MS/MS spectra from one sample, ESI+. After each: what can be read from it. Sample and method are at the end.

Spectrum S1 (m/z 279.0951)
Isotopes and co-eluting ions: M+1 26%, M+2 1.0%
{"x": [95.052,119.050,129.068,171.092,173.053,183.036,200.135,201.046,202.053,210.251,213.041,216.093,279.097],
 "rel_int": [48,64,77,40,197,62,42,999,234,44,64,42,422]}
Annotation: Triphenylphosphine oxide, O=P(c1ccccc1)(c1ccccc1)c1ccccc1; C18H15OP, [M+H]+. No standard was run. This scan alone may not settle the call. RT 11.6 min. Collision energy 15.
Candidates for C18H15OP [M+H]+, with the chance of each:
- Triphenylphosphine oxide, O=P(c1ccccc1)(c1ccccc1)c1ccccc1 0.93
- something else 0.07
Annotated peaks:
- m/z 201.046 C12H10OP+ loss of C6H6

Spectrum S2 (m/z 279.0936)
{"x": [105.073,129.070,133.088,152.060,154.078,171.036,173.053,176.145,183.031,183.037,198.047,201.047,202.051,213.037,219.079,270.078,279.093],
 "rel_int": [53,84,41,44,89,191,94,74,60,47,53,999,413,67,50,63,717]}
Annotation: Likely Triphenylphosphine oxide, O=P(c1ccccc1)(c1ccccc1)c1ccccc1 (C18H15OP, [M+H]+). RT 11.6 min. Collision energy 15.
Candidates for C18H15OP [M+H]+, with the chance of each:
- Triphenylphosphine oxide, O=P(c1ccccc1)(c1ccccc1)c1ccccc1 0.71
- something else 0.29
Annotated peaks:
- m/z 201.047 C12H10OP+ loss of C6H6
- m/z 279.093 C18H16OP+ precursor

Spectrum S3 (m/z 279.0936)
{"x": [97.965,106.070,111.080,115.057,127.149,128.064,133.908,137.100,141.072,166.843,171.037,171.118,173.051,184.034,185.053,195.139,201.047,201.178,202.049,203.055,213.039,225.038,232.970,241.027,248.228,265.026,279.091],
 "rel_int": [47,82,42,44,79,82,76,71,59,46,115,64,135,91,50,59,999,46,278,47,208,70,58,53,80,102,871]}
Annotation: [M+H]+ of C18H15OP; best candidate, uncertain: Triphenylphosphine oxide, O=P(c1ccccc1)(c1ccccc1)c1ccccc1. RT 11.6 min. Collision energy 15.
Candidates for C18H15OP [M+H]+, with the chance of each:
- Triphenylphosphine oxide, O=P(c1ccccc1)(c1ccccc1)c1ccccc1 0.61
- something else 0.39
Annotated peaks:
- m/z 201.047 C12H10OP+ loss of C6H6
- m/z 279.091 C18H16OP+ precursor

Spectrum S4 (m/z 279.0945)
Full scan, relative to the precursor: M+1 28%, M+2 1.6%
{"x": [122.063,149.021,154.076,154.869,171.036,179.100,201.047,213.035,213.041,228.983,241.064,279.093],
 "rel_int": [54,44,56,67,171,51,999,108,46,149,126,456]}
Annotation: [M+H]+ of C18H15OP; best candidate, uncertain: Triphenylphosphine oxide, O=P(c1ccccc1)(c1ccccc1)c1ccccc1. RT 11.5 min. Collision energy 15.
Candidates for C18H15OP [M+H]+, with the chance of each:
- Triphenylphosphine oxide, O=P(c1ccccc1)(c1ccccc1)c1ccccc1 0.61
- something else 0.39
Annotated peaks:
- m/z 201.047 C12H10OP+ loss of C6H6
- m/z 279.093 C18H16OP+ precursor

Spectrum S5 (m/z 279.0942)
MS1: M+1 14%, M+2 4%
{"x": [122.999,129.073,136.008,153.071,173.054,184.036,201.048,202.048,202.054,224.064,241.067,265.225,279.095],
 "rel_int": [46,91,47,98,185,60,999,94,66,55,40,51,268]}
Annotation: Composition C18H16OP+; not identified further. This scan alone may not settle the call. RT 11.6 min. Collision energy 15.

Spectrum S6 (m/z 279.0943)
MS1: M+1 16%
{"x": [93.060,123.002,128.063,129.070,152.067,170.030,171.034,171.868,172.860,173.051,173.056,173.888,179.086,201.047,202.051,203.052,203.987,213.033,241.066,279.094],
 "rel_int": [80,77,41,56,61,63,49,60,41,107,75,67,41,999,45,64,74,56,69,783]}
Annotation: [M+H]+ of C18H15OP; best candidate, uncertain: Triphenylphosphine oxide, O=P(c1ccccc1)(c1ccccc1)c1ccccc1. RT 11.6 min. Collision energy 15.
Candidates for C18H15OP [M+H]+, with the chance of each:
- Triphenylphosphine oxide, O=P(c1ccccc1)(c1ccccc1)c1ccccc1 0.61
- something else 0.39
Annotated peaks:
- m/z 201.047 C12H10OP+ loss of C6H6
- m/z 279.094 C18H16OP+ precursor

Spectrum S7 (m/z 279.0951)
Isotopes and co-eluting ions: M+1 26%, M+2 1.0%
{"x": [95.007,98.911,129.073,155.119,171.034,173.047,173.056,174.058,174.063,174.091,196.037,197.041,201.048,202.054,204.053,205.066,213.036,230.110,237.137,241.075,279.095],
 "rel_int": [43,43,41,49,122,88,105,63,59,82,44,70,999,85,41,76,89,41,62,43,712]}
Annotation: [M+H]+ of C18H15OP; best candidate, uncertain: Triphenylphosphine oxide, O=P(c1ccccc1)(c1ccccc1)c1ccccc1. Class: Benzene and substituted derivatives. RT 11.6 min. Collision energy 15.
Candidates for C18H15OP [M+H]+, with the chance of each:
- Triphenylphosphine oxide, O=P(c1ccccc1)(c1ccccc1)c1ccccc1 0.61
- something else 0.39
Annotated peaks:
- m/z 201.048 C12H10OP+ loss of C6H6
- m/z 241.075 C15H14OP+ loss of C3H2
- m/z 279.095 C18H16OP+ precursor

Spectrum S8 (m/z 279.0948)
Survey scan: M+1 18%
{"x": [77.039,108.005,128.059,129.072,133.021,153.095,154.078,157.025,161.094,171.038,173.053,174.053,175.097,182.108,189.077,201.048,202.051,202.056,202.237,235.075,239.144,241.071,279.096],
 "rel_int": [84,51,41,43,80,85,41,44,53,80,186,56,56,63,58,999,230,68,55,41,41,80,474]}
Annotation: [M+H]+ of C18H15OP; best candidate, uncertain: Triphenylphosphine oxide, O=P(c1ccccc1)(c1ccccc1)c1ccccc1. This scan alone may not settle the call. RT 11.5 min. Collision energy 15.
Candidates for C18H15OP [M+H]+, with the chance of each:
- Triphenylphosphine oxide, O=P(c1ccccc1)(c1ccccc1)c1ccccc1 0.58
- something else 0.42
Annotated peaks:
- m/z 201.048 C12H10OP+ loss of C6H6

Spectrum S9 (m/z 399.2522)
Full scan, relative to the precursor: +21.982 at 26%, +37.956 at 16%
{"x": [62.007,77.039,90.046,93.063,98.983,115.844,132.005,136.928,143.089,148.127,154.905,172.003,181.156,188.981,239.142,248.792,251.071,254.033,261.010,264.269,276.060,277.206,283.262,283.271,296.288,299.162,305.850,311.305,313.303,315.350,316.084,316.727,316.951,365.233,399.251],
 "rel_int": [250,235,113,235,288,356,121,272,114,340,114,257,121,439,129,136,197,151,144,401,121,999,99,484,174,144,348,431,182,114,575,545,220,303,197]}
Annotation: Ion formula probably C18H40O7P+. This scan alone may not settle the call. Some main peaks are unassigned, so the spectrum may be mixed. RT 11.7 min. Collision energy 15.

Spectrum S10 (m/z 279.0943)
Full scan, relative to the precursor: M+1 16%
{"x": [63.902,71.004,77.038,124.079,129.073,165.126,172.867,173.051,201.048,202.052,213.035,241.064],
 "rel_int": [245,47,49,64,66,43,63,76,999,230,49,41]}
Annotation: Triphenylphosphine oxide, O=P(c1ccccc1)(c1ccccc1)c1ccccc1; C18H15OP, [M+H]+. No standard was run. This scan alone may not settle the call. RT 11.6 min. Collision energy 15.
Candidates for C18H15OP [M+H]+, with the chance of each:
- Triphenylphosphine oxide, O=P(c1ccccc1)(c1ccccc1)c1ccccc1 0.93
- something else 0.07
Annotated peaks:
- m/z 201.048 C12H10OP+ loss of C6H6

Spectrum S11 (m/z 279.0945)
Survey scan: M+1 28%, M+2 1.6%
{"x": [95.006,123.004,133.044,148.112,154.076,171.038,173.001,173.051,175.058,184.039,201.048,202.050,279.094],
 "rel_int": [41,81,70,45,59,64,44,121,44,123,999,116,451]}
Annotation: [M+H]+ of C18H15OP; best candidate, uncertain: Triphenylphosphine oxide, O=P(c1ccccc1)(c1ccccc1)c1ccccc1. Class: Benzene and substituted derivatives. This scan alone may not settle the call. RT 11.5 min. Collision energy 15.
Candidates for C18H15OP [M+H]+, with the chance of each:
- Triphenylphosphine oxide, O=P(c1ccccc1)(c1ccccc1)c1ccccc1 0.58
- something else 0.42
Annotated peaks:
- m/z 201.048 C12H10OP+ loss of C6H6
- m/z 279.094 C18H16OP+ precursor

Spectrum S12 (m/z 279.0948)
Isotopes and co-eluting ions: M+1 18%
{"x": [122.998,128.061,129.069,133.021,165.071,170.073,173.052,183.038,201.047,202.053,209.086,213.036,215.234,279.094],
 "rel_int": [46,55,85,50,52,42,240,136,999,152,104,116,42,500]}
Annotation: [M+H]+ of C18H15OP; best candidate, uncertain: Triphenylphosphine oxide, O=P(c1ccccc1)(c1ccccc1)c1ccccc1. Class: Benzene and substituted derivatives. RT 11.5 min. Collision energy 15.
Candidates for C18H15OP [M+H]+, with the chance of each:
- Triphenylphosphine oxide, O=P(c1ccccc1)(c1ccccc1)c1ccccc1 0.68
- something else 0.32
Annotated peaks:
- m/z 122.998 C6H4OP+ loss of C12H12
- m/z 201.047 C12H10OP+ loss of C6H6
- m/z 279.094 C18H16OP+ precursor

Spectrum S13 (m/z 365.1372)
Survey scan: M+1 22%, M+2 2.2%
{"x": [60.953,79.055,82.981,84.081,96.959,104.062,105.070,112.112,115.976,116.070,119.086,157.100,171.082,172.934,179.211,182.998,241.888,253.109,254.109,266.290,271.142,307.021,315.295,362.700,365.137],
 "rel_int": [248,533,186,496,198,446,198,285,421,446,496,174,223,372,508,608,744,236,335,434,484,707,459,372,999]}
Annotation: Unknown. RT 11.6 min. Collision energy 15.

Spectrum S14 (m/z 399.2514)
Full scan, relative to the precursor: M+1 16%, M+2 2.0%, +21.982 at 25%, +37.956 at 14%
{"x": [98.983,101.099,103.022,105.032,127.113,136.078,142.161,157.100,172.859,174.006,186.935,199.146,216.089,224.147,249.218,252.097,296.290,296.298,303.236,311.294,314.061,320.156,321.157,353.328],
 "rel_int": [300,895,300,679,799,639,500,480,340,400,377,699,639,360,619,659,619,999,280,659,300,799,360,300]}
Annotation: Ion formula probably C18H40O7P+. This scan alone may not settle the call. Some main peaks are unassigned, so the spectrum may be mixed. RT 11.7 min. Collision energy 15.

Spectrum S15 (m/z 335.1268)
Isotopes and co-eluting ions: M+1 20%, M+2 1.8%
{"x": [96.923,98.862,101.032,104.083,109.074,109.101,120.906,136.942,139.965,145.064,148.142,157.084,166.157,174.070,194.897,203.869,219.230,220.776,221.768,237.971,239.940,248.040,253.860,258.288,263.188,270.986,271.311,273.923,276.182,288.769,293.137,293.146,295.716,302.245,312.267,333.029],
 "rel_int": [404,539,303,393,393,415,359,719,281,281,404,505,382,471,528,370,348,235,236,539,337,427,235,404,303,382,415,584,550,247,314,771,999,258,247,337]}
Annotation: No annotation. RT 11.7 min. Collision energy 15.

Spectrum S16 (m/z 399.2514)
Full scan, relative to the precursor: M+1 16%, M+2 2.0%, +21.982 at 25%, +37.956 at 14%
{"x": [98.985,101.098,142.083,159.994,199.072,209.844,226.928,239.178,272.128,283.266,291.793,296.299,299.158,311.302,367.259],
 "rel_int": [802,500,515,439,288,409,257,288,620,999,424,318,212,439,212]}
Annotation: Ion formula probably C18H40O7P+. Some main peaks are unassigned, so the spectrum may be mixed. RT 11.7 min. Collision energy 15.

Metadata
Instrument: Waters SYNAPT G2-S
